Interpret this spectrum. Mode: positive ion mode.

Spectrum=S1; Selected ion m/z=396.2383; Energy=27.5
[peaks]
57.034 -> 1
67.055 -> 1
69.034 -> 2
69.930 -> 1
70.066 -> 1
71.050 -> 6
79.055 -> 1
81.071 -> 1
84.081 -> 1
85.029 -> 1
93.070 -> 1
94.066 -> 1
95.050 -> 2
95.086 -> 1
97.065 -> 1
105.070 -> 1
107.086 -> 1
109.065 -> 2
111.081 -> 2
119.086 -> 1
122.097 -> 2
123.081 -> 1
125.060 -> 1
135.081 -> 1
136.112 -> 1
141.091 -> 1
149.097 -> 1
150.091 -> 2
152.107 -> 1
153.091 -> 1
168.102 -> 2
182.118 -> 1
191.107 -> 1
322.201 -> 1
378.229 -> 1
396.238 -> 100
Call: Ion C21H34NO6+, likely [M+H]+ of C21H33NO6; structure open. Confidence 0.84.
Peak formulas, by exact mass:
  57.034 C3H5O+
  67.055 C5H7+
  69.034 C4H5O+
  70.066 C4H8N+
  71.050 C4H7O+
  79.055 C6H7+
  81.071 C6H9+
  84.081 C5H10N+
  85.029 C4H5O2+
  93.070 C7H9+
  94.066 C6H8N+
  95.050 C6H7O+
  95.086 C7H11+
  97.065 C6H9O+
  105.070 C8H9+
  107.086 C8H11+
  109.065 C7H9O+
  111.081 C7H11O+
  119.086 C9H11+
  122.097 C8H12N+
  123.081 C8H11O+
  125.060 C7H9O2+
  135.081 C9H11O+
  136.112 C9H14N+
  141.091 C8H13O2+
  149.097 C10H13O+
  150.091 C9H12NO+
  152.107 C9H14NO+
  153.091 C9H13O2+
  168.102 C9H14NO2+
  182.118 C10H16NO2+
  191.107 C12H15O2+
  322.201 C18H28NO4+
  378.229 C21H32NO5+
  396.238 C21H34NO6+ (precursor)
Chance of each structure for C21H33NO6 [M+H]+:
  0.07 CC1CC(C2CCC3C(C(C)C(O)C4CCC(=O)O4)C(O)CCCN23)OC1=O (in silico)
  0.04 CCC1C2C(CCCN3C(C4CCC(O)O4)CCC23)OC12OC(=O)C(C)C2O (in silico)
  0.89 not listed

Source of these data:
Species named by the depositors: Stemona japonica
Mass spectrometer: Q Exactive
Data set: Reference metabolome of Stemona japonica, several tissues, redundant spectra removed
